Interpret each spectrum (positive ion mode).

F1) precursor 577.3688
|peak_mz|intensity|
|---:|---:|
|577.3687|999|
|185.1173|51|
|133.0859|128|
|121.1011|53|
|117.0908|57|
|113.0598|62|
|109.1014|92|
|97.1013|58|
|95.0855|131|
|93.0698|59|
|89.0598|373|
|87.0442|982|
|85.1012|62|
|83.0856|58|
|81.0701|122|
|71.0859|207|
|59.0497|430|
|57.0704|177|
Ion formula probably C31H54NaO8+. Another ion of the same compound would help confirm this. Estimated probability 0.66. tR 5.4 min.
Assigned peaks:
m/z 57.0704 C4H9+
m/z 59.0497 C3H7O+
m/z 71.0859 C5H11+
m/z 81.0701 C6H9+
m/z 83.0856 C6H11+
m/z 85.1012 C6H13+
m/z 87.0442 C4H7O2+
m/z 93.0698 C7H9+
m/z 95.0855 C7H11+
m/z 97.1013 C7H13+
m/z 109.1014 C8H13+
m/z 113.0598 C6H9O2+
m/z 117.0908 C6H13O2+
m/z 121.1011 C9H13+
m/z 185.1173 C10H17O3+
m/z 577.3687 precursor

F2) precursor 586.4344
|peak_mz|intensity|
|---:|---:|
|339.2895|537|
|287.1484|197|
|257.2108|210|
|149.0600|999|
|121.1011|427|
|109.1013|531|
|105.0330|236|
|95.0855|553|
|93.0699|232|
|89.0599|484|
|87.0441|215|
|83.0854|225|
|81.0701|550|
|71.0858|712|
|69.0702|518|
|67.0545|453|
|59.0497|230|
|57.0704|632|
Ion formula probably C32H60NO8+. This scan alone may not settle the call. Estimated probability 0.54. tR 5.4 min.
Structure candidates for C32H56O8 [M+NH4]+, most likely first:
CCCCCCCCCCCCCOCCOCCOCCOCCOCCOCCOC(=O)c1ccccc1 25%
not listed 75%
Assigned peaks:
m/z 57.0704 C4H9+
m/z 59.0497 C3H7O+
m/z 67.0545 C5H7+
m/z 69.0702 C5H9+
m/z 71.0858 C5H11+
m/z 81.0701 C6H9+
m/z 83.0854 C6H11+
m/z 87.0441 C4H7O2+
m/z 93.0699 C7H9+
m/z 95.0855 C7H11+
m/z 105.0330 C7H5O+
m/z 109.1013 C8H13+
m/z 121.1011 C9H13+
m/z 149.0600 C9H9O2+
m/z 257.2108 C15H29O3+
m/z 287.1484 C14H23O6+
m/z 339.2895 C21H39O3+

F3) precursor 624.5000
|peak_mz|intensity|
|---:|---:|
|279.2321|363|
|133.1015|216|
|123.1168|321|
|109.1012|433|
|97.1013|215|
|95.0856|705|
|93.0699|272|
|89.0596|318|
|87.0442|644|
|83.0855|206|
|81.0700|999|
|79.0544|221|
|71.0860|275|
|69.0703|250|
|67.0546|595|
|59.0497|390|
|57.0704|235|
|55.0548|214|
Ion formula probably C33H70NO9+. This spectrum alone may not be enough to confirm it. Estimated probability 0.57. tR 5.4 min.
Structure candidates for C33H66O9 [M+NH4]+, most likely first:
CCCCCCCCCCOCCOCCOCCOCCOCCOCCOCCOC(=O)CCCCCCCC 39%
not listed 61%
Assigned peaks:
m/z 55.0548 C4H7+
m/z 57.0704 C4H9+
m/z 59.0497 C3H7O+
m/z 67.0546 C5H7+
m/z 69.0703 C5H9+
m/z 71.0860 C5H11+
m/z 79.0544 C6H7+
m/z 81.0700 C6H9+
m/z 83.0855 C6H11+
m/z 87.0442 C4H7O2+
m/z 93.0699 C7H9+
m/z 95.0856 C7H11+
m/z 97.1013 C7H13+
m/z 109.1012 C8H13+
m/z 123.1168 C9H15+
m/z 133.1015 C10H13+
m/z 279.2321 C18H31O2+

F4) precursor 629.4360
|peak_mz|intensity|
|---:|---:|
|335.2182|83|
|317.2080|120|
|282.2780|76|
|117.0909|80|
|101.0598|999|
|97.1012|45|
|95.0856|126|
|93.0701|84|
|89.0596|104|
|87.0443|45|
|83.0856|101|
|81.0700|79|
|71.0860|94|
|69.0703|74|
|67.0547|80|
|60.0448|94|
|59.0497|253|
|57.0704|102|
Low-mass fragments fit 95.0856 C7H11+, 93.0701 C7H9+, 89.0596 C4H9O2+, 83.0856 C6H11+, 81.0700 C6H9+, 71.0860 C5H11+, 69.0703 C5H9+, 67.0547 C5H7+, 60.0448 C2H6NO+, 59.0497 C3H7O+, 57.0704 C4H9+. Ranked ion formulas (unconfirmed): C33H61N2O9+ 0.11. tR 5.5 min.

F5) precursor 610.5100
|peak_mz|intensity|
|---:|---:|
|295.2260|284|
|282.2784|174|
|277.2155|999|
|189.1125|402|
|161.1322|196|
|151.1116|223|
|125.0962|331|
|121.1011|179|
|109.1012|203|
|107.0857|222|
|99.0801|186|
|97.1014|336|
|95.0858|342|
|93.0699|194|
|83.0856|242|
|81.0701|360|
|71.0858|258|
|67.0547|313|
Low-mass fragments fit 161.1322 C12H17+, 121.1011 C9H13+, 109.1012 C8H13+, 107.0857 C8H11+, 97.1014 C7H13+, 95.0858 C7H11+, 93.0699 C7H9+, 83.0856 C6H11+, 81.0701 C6H9+, 71.0858 C5H11+, 67.0547 C5H7+. tR 5.5 min.

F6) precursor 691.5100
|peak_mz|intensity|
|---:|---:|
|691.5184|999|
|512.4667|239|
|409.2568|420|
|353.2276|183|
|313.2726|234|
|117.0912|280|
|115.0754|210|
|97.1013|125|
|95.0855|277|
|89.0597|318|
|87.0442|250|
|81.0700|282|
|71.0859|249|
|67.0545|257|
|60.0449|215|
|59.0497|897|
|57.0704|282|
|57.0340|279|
Low-mass fragments fit 97.1013 C7H13+, 95.0855 C7H11+, 89.0597 C4H9O2+, 87.0442 C4H7O2+, 81.0700 C6H9+, 71.0859 C5H11+, 67.0545 C5H7+, 60.0449 C2H6NO+, 59.0497 C3H7O+, 57.0704 C4H9+, 57.0340 C3H5O+. tR 5.6 min.

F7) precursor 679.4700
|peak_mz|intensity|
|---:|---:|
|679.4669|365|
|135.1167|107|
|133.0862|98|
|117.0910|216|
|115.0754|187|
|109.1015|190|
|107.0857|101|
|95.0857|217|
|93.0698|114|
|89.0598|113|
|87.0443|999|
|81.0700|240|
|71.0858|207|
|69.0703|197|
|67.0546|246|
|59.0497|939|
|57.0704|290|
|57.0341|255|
Low-mass fragments fit 135.1167 C10H15+, 109.1015 C8H13+, 107.0857 C8H11+, 95.0857 C7H11+, 93.0698 C7H9+, 89.0598 C4H9O2+, 87.0443 C4H7O2+, 81.0700 C6H9+, 71.0858 C5H11+, 69.0703 C5H9+, 67.0546 C5H7+, 59.0497 C3H7O+, 57.0704 C4H9+, 57.0341 C3H5O+. Ranked ion formulas (unconfirmed): C46H63O4+ 0.11. tR 5.6 min.

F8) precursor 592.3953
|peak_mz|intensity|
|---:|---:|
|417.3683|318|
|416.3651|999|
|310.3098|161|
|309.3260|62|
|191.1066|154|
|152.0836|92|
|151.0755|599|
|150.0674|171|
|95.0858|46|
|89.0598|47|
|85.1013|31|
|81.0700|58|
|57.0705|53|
Neutral losses: C6H8O6 to 416.3651. Low-mass fragments fit 81.0700 C6H9+, 57.0705 C4H9+. Ranked ion formulas (unconfirmed): C32H54N3O7+ 0.14. tR 5.6 min.

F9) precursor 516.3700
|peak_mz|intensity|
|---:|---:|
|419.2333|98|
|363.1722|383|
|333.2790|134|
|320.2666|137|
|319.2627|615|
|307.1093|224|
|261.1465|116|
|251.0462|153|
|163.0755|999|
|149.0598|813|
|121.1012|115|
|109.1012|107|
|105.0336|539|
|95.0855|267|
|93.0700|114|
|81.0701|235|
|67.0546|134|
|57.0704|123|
Low-mass fragments fit 121.1012 C9H13+, 109.1012 C8H13+, 95.0855 C7H11+, 93.0700 C7H9+, 81.0701 C6H9+, 67.0546 C5H7+, 57.0704 C4H9+. tR 5.7 min.

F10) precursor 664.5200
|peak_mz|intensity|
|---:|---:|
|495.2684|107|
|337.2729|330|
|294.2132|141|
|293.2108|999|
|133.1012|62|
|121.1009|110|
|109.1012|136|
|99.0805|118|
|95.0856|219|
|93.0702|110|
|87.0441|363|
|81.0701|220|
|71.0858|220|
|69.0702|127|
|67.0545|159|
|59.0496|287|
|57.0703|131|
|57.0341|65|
Low-mass fragments fit 133.1012 C10H13+, 121.1009 C9H13+, 109.1012 C8H13+, 95.0856 C7H11+, 93.0702 C7H9+, 87.0441 C4H7O2+, 81.0701 C6H9+, 71.0858 C5H11+, 69.0702 C5H9+, 67.0545 C5H7+, 59.0496 C3H7O+, 57.0703 C4H9+, 57.0341 C3H5O+. tR 5.8 min.

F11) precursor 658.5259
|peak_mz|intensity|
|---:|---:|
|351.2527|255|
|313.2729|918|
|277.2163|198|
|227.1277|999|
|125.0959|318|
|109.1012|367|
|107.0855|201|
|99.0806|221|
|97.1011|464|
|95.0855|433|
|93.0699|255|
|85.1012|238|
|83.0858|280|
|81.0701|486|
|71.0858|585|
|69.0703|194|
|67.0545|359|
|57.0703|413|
Ranked ion formulas (unconfirmed): C37H72NO8+ 0.54. If C37H72NO8+: fragment formulas: 351.2527 C21H35O4+, 313.2729 C19H37O3+, 277.2163 C18H29O2+, 227.1277 C12H19O4+, 125.0959 C8H13O+, 109.1012 C8H13+, 107.0855 C8H11+, 99.0806 C6H11O+, 97.1011 C7H13+, 95.0855 C7H11+, 93.0699 C7H9+, 85.1012 C6H13+, 83.0858 C6H11+, 81.0701 C6H9+, 71.0858 C5H11+, 69.0703 C5H9+, 67.0545 C5H7+, 57.0703 C4H9+. tR 5.9 min.

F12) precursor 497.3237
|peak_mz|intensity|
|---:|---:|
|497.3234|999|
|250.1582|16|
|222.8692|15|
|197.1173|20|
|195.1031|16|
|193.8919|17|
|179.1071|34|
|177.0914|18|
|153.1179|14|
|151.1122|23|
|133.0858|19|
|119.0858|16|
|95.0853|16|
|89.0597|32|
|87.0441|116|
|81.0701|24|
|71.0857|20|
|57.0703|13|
Tentatively 2-[2-[(Z)-octadec-9-enoyl]oxyethoxy]ethyl benzoate, CCCCCCCCC=CCCCCCCCC(=O)OCCOCCOC(=O)c1ccccc1 or a related isomer (C29H46O5, [M+Na]+). Another ion of the same compound would help confirm this. Estimated probability 0.70. tR 5.9 min.
Assigned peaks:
m/z 57.0703 C4H9+
m/z 71.0857 C5H11+
m/z 81.0701 C6H9+
m/z 87.0441 C4H7O2+
m/z 95.0853 C7H11+
m/z 119.0858 C9H11+
m/z 151.1122 C10H15O+
m/z 177.0914 C11H13O2+
m/z 179.1071 C11H15O2+
m/z 195.1031 C11H15O3+
m/z 197.1173 C11H17O3+
m/z 250.1582 C15H22O3+•
m/z 497.3234 precursor

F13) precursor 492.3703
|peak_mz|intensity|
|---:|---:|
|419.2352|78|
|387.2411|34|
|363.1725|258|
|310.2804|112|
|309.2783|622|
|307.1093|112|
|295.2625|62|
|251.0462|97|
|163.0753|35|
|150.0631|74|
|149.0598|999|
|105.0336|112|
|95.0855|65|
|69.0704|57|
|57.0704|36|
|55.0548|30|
[M+NH4]+ of C29H46O5; probably 2-[2-[(Z)-octadec-9-enoyl]oxyethoxy]ethyl benzoate, CCCCCCCCC=CCCCCCCCC(=O)OCCOCCOC(=O)c1ccccc1 or a near isomer. Estimated probability 0.71. tR 5.9 min.
Structure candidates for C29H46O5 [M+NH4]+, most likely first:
2-[2-[(Z)-octadec-9-enoyl]oxyethoxy]ethyl benzoate, CCCCCCCCC=CCCCCCCCC(=O)OCCOCCOC(=O)c1ccccc1 71%
not listed 29%
Assigned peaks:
m/z 69.0704 C5H9+
m/z 95.0855 C7H11+
m/z 105.0336 C7H5O+
m/z 149.0598 C9H9O2+
m/z 295.2625 C19H35O2+
m/z 309.2783 C20H37O2+

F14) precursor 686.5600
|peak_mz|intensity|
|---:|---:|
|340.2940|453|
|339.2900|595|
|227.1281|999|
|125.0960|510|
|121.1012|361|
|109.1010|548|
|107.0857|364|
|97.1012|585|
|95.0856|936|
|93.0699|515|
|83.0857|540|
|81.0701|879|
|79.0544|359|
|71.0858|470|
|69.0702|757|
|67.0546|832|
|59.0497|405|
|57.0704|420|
Low-mass fragments fit 121.1012 C9H13+, 109.1010 C8H13+, 107.0857 C8H11+, 97.1012 C7H13+, 95.0856 C7H11+, 93.0699 C7H9+, 83.0857 C6H11+, 81.0701 C6H9+, 79.0544 C6H7+, 71.0858 C5H11+, 69.0702 C5H9+, 67.0546 C5H7+, 59.0497 C3H7O+, 57.0704 C4H9+. tR 5.9 min.

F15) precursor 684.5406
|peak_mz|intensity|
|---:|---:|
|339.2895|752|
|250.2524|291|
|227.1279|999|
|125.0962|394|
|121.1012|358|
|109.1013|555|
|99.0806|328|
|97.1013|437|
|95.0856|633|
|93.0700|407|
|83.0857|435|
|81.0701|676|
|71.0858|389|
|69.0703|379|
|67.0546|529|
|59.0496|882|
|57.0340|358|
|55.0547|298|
Ion formula probably C39H74NO8+. Estimated probability 0.68. tR 5.9 min.
Assigned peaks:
m/z 55.0547 C4H7+
m/z 57.0340 C3H5O+
m/z 59.0496 C3H7O+
m/z 67.0546 C5H7+
m/z 69.0703 C5H9+
m/z 71.0858 C5H11+
m/z 81.0701 C6H9+
m/z 83.0857 C6H11+
m/z 93.0700 C7H9+
m/z 95.0856 C7H11+
m/z 97.1013 C7H13+
m/z 99.0806 C6H11O+
m/z 109.1013 C8H13+
m/z 121.1012 C9H13+
m/z 125.0962 C8H13O+
m/z 227.1279 C12H19O4+
m/z 250.2524 C17H32N+
m/z 339.2895 C21H39O3+

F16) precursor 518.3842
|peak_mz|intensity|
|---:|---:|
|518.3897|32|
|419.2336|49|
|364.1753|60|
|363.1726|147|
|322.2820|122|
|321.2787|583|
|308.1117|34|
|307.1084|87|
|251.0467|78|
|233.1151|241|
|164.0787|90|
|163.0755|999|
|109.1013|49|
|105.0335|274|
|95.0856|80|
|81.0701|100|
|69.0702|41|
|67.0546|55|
Ion formula probably C31H52NO5+. Estimated probability 0.68. tR 5.9 min.
Assigned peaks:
m/z 67.0546 C5H7+
m/z 69.0702 C5H9+
m/z 81.0701 C6H9+
m/z 95.0856 C7H11+
m/z 105.0335 C7H5O+
m/z 109.1013 C8H13+
m/z 163.0755 C10H11O2+
m/z 321.2787 C21H37O2+
m/z 518.3897 precursor

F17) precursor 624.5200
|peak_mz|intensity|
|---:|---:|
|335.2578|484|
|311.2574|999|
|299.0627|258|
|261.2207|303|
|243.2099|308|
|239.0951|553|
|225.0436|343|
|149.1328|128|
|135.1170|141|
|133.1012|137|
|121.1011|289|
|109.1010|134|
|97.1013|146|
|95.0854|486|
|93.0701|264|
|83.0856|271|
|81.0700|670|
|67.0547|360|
Ion formula probably C37H70NO6+. Estimated probability 0.90. tR 6.0 min.
Assigned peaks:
m/z 67.0547 C5H7+
m/z 81.0700 C6H9+
m/z 83.0856 C6H11+
m/z 93.0701 C7H9+
m/z 95.0854 C7H11+
m/z 97.1013 C7H13+
m/z 109.1010 C8H13+
m/z 121.1011 C9H13+
m/z 133.1012 C10H13+
m/z 135.1170 C10H15+
m/z 149.1328 C11H17+
m/z 243.2099 C18H27+
m/z 261.2207 C18H29O+
m/z 311.2574 C19H35O3+
m/z 335.2578 C21H35O3+

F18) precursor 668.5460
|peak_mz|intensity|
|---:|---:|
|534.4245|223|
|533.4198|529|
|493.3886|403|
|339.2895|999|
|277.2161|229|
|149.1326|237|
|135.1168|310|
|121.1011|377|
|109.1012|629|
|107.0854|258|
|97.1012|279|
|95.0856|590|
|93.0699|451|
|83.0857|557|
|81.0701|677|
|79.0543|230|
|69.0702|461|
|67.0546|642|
Ion formula probably C39H74NO7+. tR 6.0 min.
Assigned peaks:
m/z 67.0546 C5H7+
m/z 69.0702 C5H9+
m/z 79.0543 C6H7+
m/z 81.0701 C6H9+
m/z 83.0857 C6H11+
m/z 93.0699 C7H9+
m/z 95.0856 C7H11+
m/z 97.1012 C7H13+
m/z 107.0854 C8H11+
m/z 109.1012 C8H13+
m/z 121.1011 C9H13+
m/z 135.1168 C10H15+
m/z 149.1326 C11H17+
m/z 277.2161 C18H29O2+
m/z 339.2895 C21H39O3+
m/z 493.3886 C30H53O5+

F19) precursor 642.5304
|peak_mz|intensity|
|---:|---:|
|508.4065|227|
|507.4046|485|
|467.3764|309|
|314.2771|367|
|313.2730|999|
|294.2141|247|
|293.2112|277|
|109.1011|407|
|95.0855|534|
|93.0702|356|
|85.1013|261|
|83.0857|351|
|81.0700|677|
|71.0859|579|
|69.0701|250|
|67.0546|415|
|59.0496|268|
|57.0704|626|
Ion formula probably C37H72NO7+. tR 6.0 min.
Assigned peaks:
m/z 57.0704 C4H9+
m/z 59.0496 C3H7O+
m/z 67.0546 C5H7+
m/z 69.0701 C5H9+
m/z 71.0859 C5H11+
m/z 81.0700 C6H9+
m/z 83.0857 C6H11+
m/z 85.1013 C6H13+
m/z 93.0702 C7H9+
m/z 95.0855 C7H11+
m/z 109.1011 C8H13+
m/z 293.2112 C18H29O3+
m/z 313.2730 C19H37O3+
m/z 467.3764 C28H51O5+

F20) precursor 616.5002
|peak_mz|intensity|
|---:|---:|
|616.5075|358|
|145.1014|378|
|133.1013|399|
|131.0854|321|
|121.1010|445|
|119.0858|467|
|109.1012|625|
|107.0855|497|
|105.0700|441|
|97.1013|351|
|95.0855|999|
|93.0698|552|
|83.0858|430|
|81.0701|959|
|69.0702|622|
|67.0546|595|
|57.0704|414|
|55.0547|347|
Low-mass fragments fit 145.1014 C11H13+, 133.1013 C10H13+, 131.0854 C10H11+, 121.1010 C9H13+, 119.0858 C9H11+, 109.1012 C8H13+, 107.0855 C8H11+, 105.0700 C8H9+, 97.1013 C7H13+, 95.0855 C7H11+, 93.0698 C7H9+, 83.0858 C6H11+, 81.0701 C6H9+, 69.0702 C5H9+, 67.0546 C5H7+, 57.0704 C4H9+, 55.0547 C4H7+. tR 6.0 min.

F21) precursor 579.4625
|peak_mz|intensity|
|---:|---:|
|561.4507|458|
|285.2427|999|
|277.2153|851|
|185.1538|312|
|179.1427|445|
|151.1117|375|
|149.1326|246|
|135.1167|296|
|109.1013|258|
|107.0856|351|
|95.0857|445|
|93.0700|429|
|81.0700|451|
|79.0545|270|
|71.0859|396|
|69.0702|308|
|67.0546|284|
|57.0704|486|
Ion formula probably C35H63O6+. tR 6.0 min.
Assigned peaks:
m/z 57.0704 C4H9+
m/z 67.0546 C5H7+
m/z 69.0702 C5H9+
m/z 71.0859 C5H11+
m/z 79.0545 C6H7+
m/z 81.0700 C6H9+
m/z 93.0700 C7H9+
m/z 95.0857 C7H11+
m/z 107.0856 C8H11+
m/z 109.1013 C8H13+
m/z 135.1167 C10H15+
m/z 149.1326 C11H17+
m/z 151.1117 C10H15O+
m/z 179.1427 C12H19O+
m/z 185.1538 C11H21O2+
m/z 277.2153 C18H29O2+
m/z 285.2427 C17H33O3+
m/z 561.4507 C35H61O5+

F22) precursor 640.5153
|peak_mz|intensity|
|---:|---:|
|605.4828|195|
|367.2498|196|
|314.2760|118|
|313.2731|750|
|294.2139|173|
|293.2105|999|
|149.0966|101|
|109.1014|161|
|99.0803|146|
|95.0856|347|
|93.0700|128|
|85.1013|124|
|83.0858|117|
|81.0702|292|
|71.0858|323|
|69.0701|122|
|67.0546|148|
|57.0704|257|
C37H70NO7+; most likely C37H66O7 as [M+NH4]+. No structure assigned. This scan alone may not settle the call. Estimated probability 0.86. tR 6.0 min.
Assigned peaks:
m/z 57.0704 C4H9+
m/z 67.0546 C5H7+
m/z 69.0701 C5H9+
m/z 71.0858 C5H11+
m/z 81.0702 C6H9+
m/z 83.0858 C6H11+
m/z 85.1013 C6H13+
m/z 93.0700 C7H9+
m/z 95.0856 C7H11+
m/z 99.0803 C6H11O+
m/z 109.1014 C8H13+
m/z 149.0966 C10H13O+
m/z 293.2105 C18H29O3+
m/z 313.2731 C19H37O3+
m/z 367.2498 C21H35O5+

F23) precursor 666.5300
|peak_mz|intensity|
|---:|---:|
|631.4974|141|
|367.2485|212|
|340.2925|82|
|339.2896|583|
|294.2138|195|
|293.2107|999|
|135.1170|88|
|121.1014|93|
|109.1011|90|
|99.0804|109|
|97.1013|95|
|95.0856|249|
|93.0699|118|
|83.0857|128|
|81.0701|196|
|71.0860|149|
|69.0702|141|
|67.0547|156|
Ion formula probably C39H72NO7+. Estimated probability 0.71. tR 6.0 min.
Assigned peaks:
m/z 67.0547 C5H7+
m/z 69.0702 C5H9+
m/z 71.0860 C5H11+
m/z 81.0701 C6H9+
m/z 83.0857 C6H11+
m/z 93.0699 C7H9+
m/z 95.0856 C7H11+
m/z 97.1013 C7H13+
m/z 99.0804 C6H11O+
m/z 109.1011 C8H13+
m/z 121.1014 C9H13+
m/z 135.1170 C10H15+
m/z 293.2107 C18H29O3+
m/z 339.2896 C21H39O3+
m/z 367.2485 C21H35O5+
m/z 631.4974 C39H67O6+

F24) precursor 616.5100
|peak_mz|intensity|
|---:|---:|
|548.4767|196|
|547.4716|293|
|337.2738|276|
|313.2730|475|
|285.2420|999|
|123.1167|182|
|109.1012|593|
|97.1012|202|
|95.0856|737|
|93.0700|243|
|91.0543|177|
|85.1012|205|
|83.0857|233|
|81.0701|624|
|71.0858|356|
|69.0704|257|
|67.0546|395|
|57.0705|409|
Low-mass fragments fit 123.1167 C9H15+, 109.1012 C8H13+, 97.1012 C7H13+, 95.0856 C7H11+, 93.0700 C7H9+, 91.0543 C7H7+, 85.1012 C6H13+, 83.0857 C6H11+, 81.0701 C6H9+, 71.0858 C5H11+, 69.0704 C5H9+, 67.0546 C5H7+, 57.0705 C4H9+. Ranked ion formulas (unconfirmed): C35H70NO7+ 0.31. tR 6.0 min.

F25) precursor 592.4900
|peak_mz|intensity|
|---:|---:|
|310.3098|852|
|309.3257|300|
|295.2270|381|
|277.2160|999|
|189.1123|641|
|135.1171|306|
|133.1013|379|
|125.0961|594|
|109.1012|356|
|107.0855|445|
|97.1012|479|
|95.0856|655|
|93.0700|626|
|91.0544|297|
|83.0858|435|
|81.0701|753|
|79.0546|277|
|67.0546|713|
Ion formula probably C36H66NO5+. Estimated probability 0.55. tR 6.0 min.
Assigned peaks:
m/z 67.0546 C5H7+
m/z 79.0546 C6H7+
m/z 81.0701 C6H9+
m/z 83.0858 C6H11+
m/z 91.0544 C7H7+
m/z 93.0700 C7H9+
m/z 95.0856 C7H11+
m/z 97.1012 C7H13+
m/z 107.0855 C8H11+
m/z 109.1012 C8H13+
m/z 125.0961 C8H13O+
m/z 133.1013 C10H13+
m/z 135.1171 C10H15+
m/z 189.1123 C9H17O4+
m/z 277.2160 C18H29O2+
m/z 295.2270 C18H31O3+
m/z 310.3098 C20H40NO+

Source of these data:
Species: Homo sapiens
Mass spectrometer: Q Exactive
Run details: time: day 5; material: feces; method: C18 reverse phase, positive ESI, Q Exactive; extract: ethanol-water (9:1)
